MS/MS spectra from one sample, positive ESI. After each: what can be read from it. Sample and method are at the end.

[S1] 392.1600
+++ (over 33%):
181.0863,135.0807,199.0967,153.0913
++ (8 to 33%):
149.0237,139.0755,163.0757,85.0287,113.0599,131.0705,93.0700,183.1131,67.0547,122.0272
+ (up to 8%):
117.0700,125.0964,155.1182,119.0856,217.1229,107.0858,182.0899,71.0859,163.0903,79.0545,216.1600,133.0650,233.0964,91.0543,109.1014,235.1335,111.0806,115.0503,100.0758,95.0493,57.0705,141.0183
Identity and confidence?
Low-mass fragments fit 155.1182 C8H15N2O+, 135.0807 C9H11O+, 131.0705 C6H11O3+, 125.0964 C8H13O+, 119.0856 C9H11+, 117.0700 C9H9+, 113.0599 C6H9O2+, 107.0858 C8H11+, 93.0700 C7H9+, 85.0287 C4H5O2+, 67.0547 C5H7+. Ranked ion formulas (unconfirmed): C22H22N3O4+ (score 0.09, explains 96%). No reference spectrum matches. tR 2.2 min.

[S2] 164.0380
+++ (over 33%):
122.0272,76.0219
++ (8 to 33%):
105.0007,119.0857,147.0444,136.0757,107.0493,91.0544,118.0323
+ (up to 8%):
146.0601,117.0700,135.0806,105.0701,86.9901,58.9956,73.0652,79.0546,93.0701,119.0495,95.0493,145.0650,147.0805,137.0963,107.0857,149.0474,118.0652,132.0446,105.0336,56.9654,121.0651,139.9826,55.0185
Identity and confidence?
[M+H]+ of C5H9NO3S; a weak lead is N-acetyl-l-cysteine, CC(=O)NC(CS)C(=O)O or something close to it. Class: Carboxylic acids and derivatives. tR 2.4 min.
Chance of each structure for C5H9NO3S [M+H]+: 0.29 N-acetyl-l-cysteine, CC(=O)NC(CS)C(=O)O; 0.71 something else
Peaks: 122.0272 C3H8NO2S+ loss of C2H2O; 118.0323 C4H8NOS+ loss of CH2O2; 105.0007 C3H5O2S+ loss of C2H5NO; 86.9901 C3H3OS+ loss of C2H7NO2; 76.0219 C2H6NS+ loss of C3H4O3; 73.0652 C4H9O+ loss of CHNO2S; 58.9956 C2H3S+

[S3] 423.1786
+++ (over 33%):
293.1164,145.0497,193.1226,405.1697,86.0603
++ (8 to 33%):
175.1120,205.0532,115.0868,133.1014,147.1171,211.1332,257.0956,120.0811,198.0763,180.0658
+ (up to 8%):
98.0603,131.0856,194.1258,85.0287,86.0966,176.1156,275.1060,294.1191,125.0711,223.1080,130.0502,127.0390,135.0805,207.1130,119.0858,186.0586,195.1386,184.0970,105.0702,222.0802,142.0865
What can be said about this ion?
Tentatively CC(C)(CO)C(O)C(=O)NCCC(=O)NCCSC(=O)CC(O)CCC(=O)O (C17H30N2O8S, [M+H]+). tR 2.0 min.
Chance of each structure for C17H30N2O8S [M+H]+: 0.64 CC(C)(CO)C(O)C(=O)NCCC(=O)NCCSC(=O)CC(O)CCC(=O)O; 0.36 something else
Peaks: 405.1697 C17H29N2O7S+ loss of H2O; 293.1164 C11H21N2O5S+; 275.1060 C11H19N2O4S+; 257.0956 C11H17N2O3S+; 223.1080 C11H15N2O3+; 211.1332 C12H19O3+; 205.0532 C8H13O4S+; 198.0763 C9H12NO4+; 193.1226 C12H17O2+; 180.0658 C9H10NO3+; 175.1120 C12H15O+; 147.1171 C11H15+; 145.0497 C6H9O4+; 133.1014 C10H13+; 131.0856 C10H11+; 125.0711 C6H9N2O+; 120.0811 C8H10N+; 115.0868 C5H11N2O+; 98.0603 C5H8NO+; 86.0966 C5H12N+; 86.0603 C4H8NO+; 85.0287 C4H5O2+

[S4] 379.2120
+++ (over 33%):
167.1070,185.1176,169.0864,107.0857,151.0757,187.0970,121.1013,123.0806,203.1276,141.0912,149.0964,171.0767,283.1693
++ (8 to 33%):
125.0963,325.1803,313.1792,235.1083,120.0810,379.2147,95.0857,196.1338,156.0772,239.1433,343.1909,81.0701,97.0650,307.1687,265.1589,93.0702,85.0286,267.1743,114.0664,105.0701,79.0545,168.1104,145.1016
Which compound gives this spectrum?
Losses from the precursor: 2 H2O to 343.1909, 3 H2O to 325.1803. Low-mass fragments fit 171.0767 C7H11N2O3+, 149.0964 C10H13O+, 145.1016 C11H13+, 141.0912 C8H13O2+, 125.0963 C8H13O+, 123.0806 C8H11O+, 121.1013 C9H13+, 120.0810 C8H10N+, 114.0664 C4H8N3O+, 107.0857 C8H11+, 105.0701 C8H9+, 97.0650 C6H9O+, 95.0857 C7H11+, 93.0702 C7H9+, 85.0286 C4H5O2+, 81.0701 C6H9+, 79.0545 C6H7+. Often a marker: 120.0810 (phenylalanine immonium); isomers are possible. Formula: undetermined. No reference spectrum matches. tR 2.1 min.

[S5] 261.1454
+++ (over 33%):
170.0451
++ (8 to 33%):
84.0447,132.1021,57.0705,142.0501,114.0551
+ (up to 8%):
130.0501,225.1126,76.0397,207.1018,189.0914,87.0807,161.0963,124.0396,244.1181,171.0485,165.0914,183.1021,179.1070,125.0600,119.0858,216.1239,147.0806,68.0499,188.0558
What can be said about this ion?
Composition C11H21N2O5+; not identified further. Much of the strong signal is not assigned to this ion. tR 2.0 min.

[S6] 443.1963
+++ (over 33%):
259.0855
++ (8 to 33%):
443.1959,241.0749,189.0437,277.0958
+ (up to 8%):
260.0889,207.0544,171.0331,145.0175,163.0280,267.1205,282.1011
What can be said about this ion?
Ranked ion formulas (unconfirmed): C19H31N4O6S+ (score 0.21, explains 100%). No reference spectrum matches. tR 2.1 min.

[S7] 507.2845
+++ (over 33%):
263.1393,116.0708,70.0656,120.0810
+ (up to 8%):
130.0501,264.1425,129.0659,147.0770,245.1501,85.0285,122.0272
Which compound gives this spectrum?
Low-mass fragments fit 130.0501 C5H8NO3+, 120.0810 C8H10N+, 116.0708 C5H10NO2+, 70.0656 C4H8N+. Often a marker: 120.0810 (phenylalanine immonium), 70.0656 (proline immonium); isomers are possible. Ranked ion formulas (unconfirmed): C22H43N4O7S+ (score 0.11, explains 100%). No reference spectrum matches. tR 2.0 min.

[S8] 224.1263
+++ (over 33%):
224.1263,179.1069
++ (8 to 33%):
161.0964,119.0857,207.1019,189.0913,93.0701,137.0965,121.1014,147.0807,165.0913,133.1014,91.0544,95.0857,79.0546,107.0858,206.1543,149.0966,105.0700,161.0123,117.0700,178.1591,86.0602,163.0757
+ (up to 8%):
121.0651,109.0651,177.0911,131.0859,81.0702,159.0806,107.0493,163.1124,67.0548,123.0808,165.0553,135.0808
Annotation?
Composition C10H19NNaO3+; not identified further. Another ion of the same compound would help confirm this. tR 2.3 min.
Peaks: 224.1263 C10H19NNaO3+ precursor; 165.0913 C10H13O2+ loss of H6NNaO; 149.0966 C10H13O+ loss of H6NNaO2; 147.0807 C10H11O+ loss of H8NNaO2; 137.0965 C9H13O+ loss of CH6NNaO2; 135.0808 C9H11O+ loss of CH8NNaO2; 133.1014 C10H13+ loss of H6NNaO3; 131.0859 C10H11+ loss of H8NNaO3; 123.0808 C8H11O+; 121.1014 C9H13+; 121.0651 C8H9O+; 119.0857 C9H11+; 117.0700 C9H9+; 109.0651 C7H9O+; 107.0858 C8H11+; 107.0493 C7H7O+; 105.0700 C8H9+; 95.0857 C7H11+; 93.0701 C7H9+; 91.0544 C7H7+; 86.0602 C4H8NO+; 81.0702 C6H9+; 79.0546 C6H7+; 67.0548 C5H7+

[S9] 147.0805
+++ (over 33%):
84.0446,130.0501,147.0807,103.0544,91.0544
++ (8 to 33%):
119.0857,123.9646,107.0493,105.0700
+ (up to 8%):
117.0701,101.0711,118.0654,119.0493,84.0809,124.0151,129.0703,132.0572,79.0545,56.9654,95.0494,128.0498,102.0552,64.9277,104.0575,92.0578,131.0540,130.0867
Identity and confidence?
Composition C10H11O+; not identified further. tR 2.2 min.

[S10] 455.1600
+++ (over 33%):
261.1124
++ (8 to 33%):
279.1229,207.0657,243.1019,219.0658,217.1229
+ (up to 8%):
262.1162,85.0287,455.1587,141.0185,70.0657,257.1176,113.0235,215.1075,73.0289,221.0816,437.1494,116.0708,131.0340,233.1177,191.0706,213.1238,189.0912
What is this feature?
Low-mass fragments fit 85.0287 C4H5O2+. Ranked ion formulas (unconfirmed): C27H23N2O5+ (score 0.44, explains 95%); C19H27N4O7S+ (score 0.24, explains 100%). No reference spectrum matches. tR 2.1 min.

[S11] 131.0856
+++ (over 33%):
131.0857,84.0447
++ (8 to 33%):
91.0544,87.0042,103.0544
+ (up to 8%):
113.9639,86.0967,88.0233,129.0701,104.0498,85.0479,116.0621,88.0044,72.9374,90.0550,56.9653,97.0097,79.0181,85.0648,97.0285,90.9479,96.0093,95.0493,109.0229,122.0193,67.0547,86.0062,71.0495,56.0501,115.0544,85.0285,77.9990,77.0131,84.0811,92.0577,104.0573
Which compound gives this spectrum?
Losses from the precursor: C2H4 to 103.0544. Low-mass fragments fit 129.0701 C10H9+, 103.0544 C8H7+, 91.0544 C7H7+. Often a marker: 91.0544 (benzyl or tropylium); isomers are possible. Formula: undetermined. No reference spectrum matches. tR 2.1 min.

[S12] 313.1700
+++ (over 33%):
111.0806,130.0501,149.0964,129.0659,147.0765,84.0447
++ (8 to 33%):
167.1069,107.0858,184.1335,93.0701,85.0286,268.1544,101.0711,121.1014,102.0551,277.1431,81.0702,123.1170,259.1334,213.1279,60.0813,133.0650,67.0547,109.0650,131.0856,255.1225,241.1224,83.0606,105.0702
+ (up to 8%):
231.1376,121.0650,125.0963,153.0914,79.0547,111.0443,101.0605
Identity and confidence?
Low-mass fragments fit 149.0964 C10H13O+, 147.0765 C5H11N2O3+, 131.0856 C10H11+, 129.0659 C5H9N2O2+, 123.1170 C9H15+, 121.1014 C9H13+, 111.0806 C7H11O+, 111.0443 C6H7O2+, 109.0650 C7H9O+, 107.0858 C8H11+, 105.0702 C8H9+, 102.0551 C4H8NO2+, 101.0711 C4H9N2O+, 101.0605 C5H9O2+, 93.0701 C7H9+, 85.0286 C4H5O2+, 84.0447 C4H6NO+, 83.0606 C4H7N2+, 81.0702 C6H9+, 79.0547 C6H7+, 67.0547 C5H7+, 60.0813 C3H10N+. Often a marker: 85.0286 (the acylcarnitine marker), 84.0447 (glutamate or glutamine fragment); isomers are possible. Formula: undetermined. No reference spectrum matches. tR 2.1 min.

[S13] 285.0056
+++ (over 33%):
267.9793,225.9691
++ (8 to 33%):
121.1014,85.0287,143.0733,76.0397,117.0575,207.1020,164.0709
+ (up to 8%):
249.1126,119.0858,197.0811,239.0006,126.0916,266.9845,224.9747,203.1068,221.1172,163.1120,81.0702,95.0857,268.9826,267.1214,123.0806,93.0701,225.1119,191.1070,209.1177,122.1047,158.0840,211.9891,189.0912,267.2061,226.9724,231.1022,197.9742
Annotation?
Losses from the precursor: NH3 to 267.9793. Low-mass fragments fit 85.0287 C4H5O2+, 76.0397 C2H6NO2+. Formula: undetermined. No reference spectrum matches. tR 2.4 min.

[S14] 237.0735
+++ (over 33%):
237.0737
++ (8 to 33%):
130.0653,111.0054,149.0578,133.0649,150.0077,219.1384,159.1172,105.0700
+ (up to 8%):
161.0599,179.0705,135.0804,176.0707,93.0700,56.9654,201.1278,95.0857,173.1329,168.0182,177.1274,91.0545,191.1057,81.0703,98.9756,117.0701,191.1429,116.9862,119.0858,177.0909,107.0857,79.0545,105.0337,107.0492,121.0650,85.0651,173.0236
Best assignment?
Ion formula probably C10H14NaO5+. tR 2.2 min.
Peaks: 237.0737 C10H14NaO5+ precursor; 179.0705 C10H11O3+ loss of H3NaO2; 161.0599 C10H9O2+ loss of H5NaO3; 149.0578 C7H10NaO2+ loss of C3H4O3; 135.0804 C9H11O+; 133.0649 C9H9O+; 121.0650 C8H9O+; 119.0858 C9H11+; 117.0701 C9H9+; 111.0054 C3H4NaO3+; 107.0857 C8H11+; 107.0492 C7H7O+; 105.0700 C8H9+; 105.0337 C7H5O+; 95.0857 C7H11+; 93.0700 C7H9+; 91.0545 C7H7+; 85.0651 C5H9O+; 81.0703 C6H9+; 79.0545 C6H7+

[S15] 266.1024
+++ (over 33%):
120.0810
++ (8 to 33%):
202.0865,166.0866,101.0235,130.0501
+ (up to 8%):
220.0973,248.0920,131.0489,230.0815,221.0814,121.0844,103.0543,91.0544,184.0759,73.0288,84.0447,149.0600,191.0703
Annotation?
[M+H]+ of C13H15NO5, probably N-succinyl-phenylalanine, O=C(O)CCC(=O)NC(Cc1ccccc1)C(=O)O. Class: Carboxylic acids and derivatives. tR 2.4 min.
Chance of each structure for C13H15NO5 [M+H]+: 0.74 N-succinyl-phenylalanine, O=C(O)CCC(=O)NC(Cc1ccccc1)C(=O)O; 0.26 something else
Peaks: 248.0920 C13H14NO4+ loss of H2O; 220.0973 C12H14NO3+ loss of CH2O2; 202.0865 C12H12NO2+ loss of CH2O2 + H2O; 166.0866 C9H12NO2+ (piece *NC(Cc1ccccc1)C(=O)O); 131.0489 C9H7O+; 130.0501 C5H8NO3+; 120.0810 C8H10N+ phenylalanine immonium; 101.0235 C4H5O3+ (piece *C(=O)CCC(=O)O)

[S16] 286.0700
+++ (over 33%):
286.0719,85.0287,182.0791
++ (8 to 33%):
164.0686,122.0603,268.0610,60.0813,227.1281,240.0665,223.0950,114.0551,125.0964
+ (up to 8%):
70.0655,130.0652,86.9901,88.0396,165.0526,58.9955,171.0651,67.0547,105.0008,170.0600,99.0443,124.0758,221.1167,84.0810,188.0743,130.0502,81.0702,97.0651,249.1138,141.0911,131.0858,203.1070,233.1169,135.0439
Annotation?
Low-mass fragments fit 130.0652 C9H8N+, 124.0758 C7H10NO+, 122.0603 C7H8NO+, 114.0551 C5H8NO2+, 99.0443 C5H7O2+, 88.0396 C3H6NO2+, 85.0287 C4H5O2+, 70.0655 C4H8N+, 67.0547 C5H7+, 60.0813 C3H10N+. Often a marker: 85.0287 (the acylcarnitine marker); isomers are possible. Ranked ion formulas (unconfirmed): C8H17NO8P+ (score 0.21, explains 64%); C13H13NNaO5+ (score 0.10, explains 71%). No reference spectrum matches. tR 2.1 min.

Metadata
Source: Homo sapiens
Mass spectrometer: Q Exactive
Preparation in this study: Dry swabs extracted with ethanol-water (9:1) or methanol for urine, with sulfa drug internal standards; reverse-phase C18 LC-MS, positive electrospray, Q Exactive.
Sample metadata: clinical group: healthy; method: C18 positive ESI, Q Exactive; extract: methanol; material: urine
Study: Amerindians UrbanizationGradient
Keywords: feces, urine, skin, urban
MassIVE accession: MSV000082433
